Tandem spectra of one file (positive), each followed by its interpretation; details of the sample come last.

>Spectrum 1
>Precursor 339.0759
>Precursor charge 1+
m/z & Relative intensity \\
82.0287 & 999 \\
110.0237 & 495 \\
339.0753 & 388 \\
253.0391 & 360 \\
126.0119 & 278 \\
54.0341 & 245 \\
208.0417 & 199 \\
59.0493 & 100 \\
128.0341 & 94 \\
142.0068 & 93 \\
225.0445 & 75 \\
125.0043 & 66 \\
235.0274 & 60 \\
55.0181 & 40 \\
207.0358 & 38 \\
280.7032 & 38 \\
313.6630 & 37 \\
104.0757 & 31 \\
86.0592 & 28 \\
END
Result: Ion formula probably C13H15N4O5S+. This ion alone may not settle the call. It comes off at 3.4 min.
Annotated peaks: 339.0753: precursor; 253.0391: C9H9N4O3S+ (loss of C4H6O2); 235.0274: C9H7N4O2S+; 225.0445: C8H9N4O2S+; 208.0417: C10H10NO2S+; 142.0068: C4H4N3OS+; 128.0341: C5H6NO3+; 126.0119: C4H4N3S+; 125.0043: C6H5OS+; 110.0237: C5H4NO2+; 82.0287: C4H4NO+; 59.0493: C3H7O+; 55.0181: C3H3O+; 54.0341: C3H4N+

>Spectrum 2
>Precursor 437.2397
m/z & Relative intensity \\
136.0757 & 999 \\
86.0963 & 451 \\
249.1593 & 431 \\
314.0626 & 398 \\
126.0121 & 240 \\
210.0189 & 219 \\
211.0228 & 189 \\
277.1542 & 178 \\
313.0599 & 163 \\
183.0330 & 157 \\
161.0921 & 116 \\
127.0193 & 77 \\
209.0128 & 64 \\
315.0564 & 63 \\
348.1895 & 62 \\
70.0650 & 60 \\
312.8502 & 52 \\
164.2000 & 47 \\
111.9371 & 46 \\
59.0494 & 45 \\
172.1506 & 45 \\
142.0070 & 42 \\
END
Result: Ion formula probably C21H33N4O6+. It comes off at 3.5 min.
Annotated peaks: 348.1895: C18H26N3O4+ (loss of C3H7NO2); 277.1542: C15H21N2O3+; 249.1593: C14H21N2O2+; 211.0228: C9H7O6+; 161.0921: C6H13N2O3+; 136.0757: C8H10NO+; 86.0963: C5H12N+; 70.0650: C4H8N+; 59.0494: C3H7O+

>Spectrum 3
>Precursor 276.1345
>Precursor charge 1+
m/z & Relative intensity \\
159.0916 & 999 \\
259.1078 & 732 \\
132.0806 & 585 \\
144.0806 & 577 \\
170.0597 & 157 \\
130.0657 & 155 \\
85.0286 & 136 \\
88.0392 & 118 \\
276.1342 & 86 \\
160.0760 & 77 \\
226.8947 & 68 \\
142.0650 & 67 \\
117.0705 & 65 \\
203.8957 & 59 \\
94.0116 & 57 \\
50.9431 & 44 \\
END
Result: [M+H]+ of C14H17N3O3; probably tryptophylalanine, CC(NC(=O)C(N)Cc1c[nH]c2ccccc12)C(=O)O or a near isomer. It comes off at 3.1 min.
Annotated peaks: 276.1342: precursor; 259.1078: C14H15N2O3+ (loss of NH3); 170.0597: C11H8NO+; 160.0760: C10H10NO+; 159.0916: C10H11N2+; 144.0806: C10H10N+; 142.0650: C10H8N+; 132.0806: C9H10N+; 130.0657: C9H8N+; 117.0705: C9H9+; 88.0392: C3H6NO2+; 85.0286: C4H5O2+
Structure candidates for C14H17N3O3 [M+H]+, most likely first: tryptophylalanine, CC(NC(=O)C(N)Cc1c[nH]c2ccccc12)C(=O)O (0.74); none of these (0.26)

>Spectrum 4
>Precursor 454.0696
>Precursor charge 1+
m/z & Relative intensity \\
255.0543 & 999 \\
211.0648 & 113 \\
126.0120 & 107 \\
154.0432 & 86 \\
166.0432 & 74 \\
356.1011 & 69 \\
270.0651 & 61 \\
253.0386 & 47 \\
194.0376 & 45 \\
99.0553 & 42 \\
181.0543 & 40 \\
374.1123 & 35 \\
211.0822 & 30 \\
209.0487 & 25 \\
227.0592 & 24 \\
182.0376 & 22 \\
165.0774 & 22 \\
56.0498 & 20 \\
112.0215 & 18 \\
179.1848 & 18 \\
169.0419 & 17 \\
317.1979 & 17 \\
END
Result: Ion formula probably C13H20N5O9S2+. It comes off at 2.8 min.
Annotated peaks: 356.1011: C13H18N5O5S+ (loss of H2O4S); 211.0648: C8H11N4OS+; 194.0376: C8H8N3OS+; 166.0432: C7H8N3S+; 154.0432: C6H8N3S+; 126.0120: C4H4N3S+; 99.0553: C4H7N2O+
Structure candidates for C13H19N5O9S2 [M+H]+, most likely first: SQ 26, CC(NS(=O)(=O)O)C(NC(=O)C(=NOC(C)(C)C(=O)O)c1csc(N)n1)C(=O)O (0.49); none of these (0.51)

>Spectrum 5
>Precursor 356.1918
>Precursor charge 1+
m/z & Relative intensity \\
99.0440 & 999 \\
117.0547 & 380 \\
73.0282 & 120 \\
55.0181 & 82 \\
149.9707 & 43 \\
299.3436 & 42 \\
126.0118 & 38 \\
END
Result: [M+NH4]+ of C14H26O9; best candidate, uncertain: O=C(O)CCOCCOCCOCCOCCOCCC(=O)O. Class: Carboxylic acids and derivatives. It comes off at 3.8 min.
Annotated peaks: 117.0547: C5H9O3+; 99.0440: C5H7O2+; 73.0282: C3H5O2+; 55.0181: C3H3O+
Structure candidates for C14H26O9 [M+NH4]+, most likely first: O=C(O)CCOCCOCCOCCOCCOCCC(=O)O (0.51); none of these (0.49)

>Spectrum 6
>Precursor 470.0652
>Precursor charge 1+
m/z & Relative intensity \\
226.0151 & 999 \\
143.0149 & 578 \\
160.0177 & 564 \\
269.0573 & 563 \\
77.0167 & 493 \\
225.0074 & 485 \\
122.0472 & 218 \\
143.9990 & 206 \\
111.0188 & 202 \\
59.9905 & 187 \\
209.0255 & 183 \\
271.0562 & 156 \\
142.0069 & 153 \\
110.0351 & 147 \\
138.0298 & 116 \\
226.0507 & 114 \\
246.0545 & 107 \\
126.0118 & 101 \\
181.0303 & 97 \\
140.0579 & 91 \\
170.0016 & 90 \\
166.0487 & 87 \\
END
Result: No annotation. It comes off at 3.4 min.

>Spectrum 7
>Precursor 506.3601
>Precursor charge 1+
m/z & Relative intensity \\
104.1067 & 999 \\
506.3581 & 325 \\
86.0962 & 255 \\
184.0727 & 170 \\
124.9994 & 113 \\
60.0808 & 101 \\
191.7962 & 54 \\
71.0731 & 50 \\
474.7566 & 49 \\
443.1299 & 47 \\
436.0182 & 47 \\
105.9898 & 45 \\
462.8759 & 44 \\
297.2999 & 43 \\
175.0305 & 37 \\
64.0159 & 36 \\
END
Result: Ion C26H53NO6P+, likely [M+H]+ of C26H52NO6P; structure open. Class: Glycerophospholipids. It comes off at 7.5 min.
Annotated peaks: 506.3581: precursor; 184.0727: C5H15NO4P+; 124.9994: C2H6O4P+; 104.1067: C5H14NO+; 86.0962: C5H12N+; 60.0808: C3H10N+

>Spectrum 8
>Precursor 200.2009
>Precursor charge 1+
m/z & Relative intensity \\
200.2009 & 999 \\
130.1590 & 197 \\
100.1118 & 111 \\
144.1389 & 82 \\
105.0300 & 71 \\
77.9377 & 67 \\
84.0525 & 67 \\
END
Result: Ion C12H26NO+, likely [M+H]+ of C12H25NO; structure open. It comes off at 8.6 min.
Annotated peaks: 200.2009: precursor; 144.1389: C8H18NO+ (loss of C4H8); 130.1590: C8H20N+ (loss of C4H6O); 100.1118: C6H14N+
Structure candidates for C12H25NO [M+H]+, most likely first: N,N-dibutylbutanamide, CCCCN(CCCC)C(=O)CCC (0.22); N,N-dibutyl-2-methylpropanamide, CCCCN(CCCC)C(=O)C(C)C (0.03); none of these (0.75)

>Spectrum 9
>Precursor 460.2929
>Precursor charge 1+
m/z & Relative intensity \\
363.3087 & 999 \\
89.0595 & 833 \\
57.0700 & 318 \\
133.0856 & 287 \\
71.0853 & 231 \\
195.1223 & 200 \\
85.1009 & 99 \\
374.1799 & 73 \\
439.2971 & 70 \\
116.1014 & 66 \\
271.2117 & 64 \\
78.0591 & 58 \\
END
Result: Tentatively CCCCCCCCCCCCOCCOCCOCCOCCOS(=O)(=O)O or a related isomer (C20H42O8S, [M+NH4]+). It comes off at 7.3 min.
Annotated peaks: 363.3087: C20H43O5+ (loss of H3NO3S); 195.1223: C8H19O5+; 133.0856: C6H13O3+; 89.0595: C4H9O2+; 85.1009: C6H13+; 71.0853: C5H11+; 57.0700: C4H9+
Structure candidates for C20H42O8S [M+NH4]+, most likely first: CCCCCCCCCCCCOCCOCCOCCOCCOS(=O)(=O)O (0.68); none of these (0.32)

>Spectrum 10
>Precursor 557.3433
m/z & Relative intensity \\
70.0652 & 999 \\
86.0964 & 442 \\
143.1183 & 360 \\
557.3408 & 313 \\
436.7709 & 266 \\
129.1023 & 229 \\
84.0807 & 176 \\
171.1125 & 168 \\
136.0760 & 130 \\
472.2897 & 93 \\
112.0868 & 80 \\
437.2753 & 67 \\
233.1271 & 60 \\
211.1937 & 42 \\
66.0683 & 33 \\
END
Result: By mass alone: 143.1183 C7H15N2O+, 136.0760 C8H10NO+, 86.0964 C5H12N+, 84.0807 C5H10N+, 70.0652 C4H8N+. It comes off at 3.8 min.

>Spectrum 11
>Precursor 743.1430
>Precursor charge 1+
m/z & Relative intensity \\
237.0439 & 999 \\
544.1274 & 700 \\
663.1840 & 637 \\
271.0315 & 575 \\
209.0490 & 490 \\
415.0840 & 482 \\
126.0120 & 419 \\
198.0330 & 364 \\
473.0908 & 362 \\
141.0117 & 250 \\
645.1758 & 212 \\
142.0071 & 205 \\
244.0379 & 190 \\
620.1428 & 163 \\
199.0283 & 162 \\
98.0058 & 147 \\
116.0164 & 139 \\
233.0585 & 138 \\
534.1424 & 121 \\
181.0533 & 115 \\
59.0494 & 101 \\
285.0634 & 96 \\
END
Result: By mass alone: 59.0494 C3H7O+. It comes off at 3.1 min.

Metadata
Organism or sample type: Homo sapiens
Acquired on: Q Exactive
Run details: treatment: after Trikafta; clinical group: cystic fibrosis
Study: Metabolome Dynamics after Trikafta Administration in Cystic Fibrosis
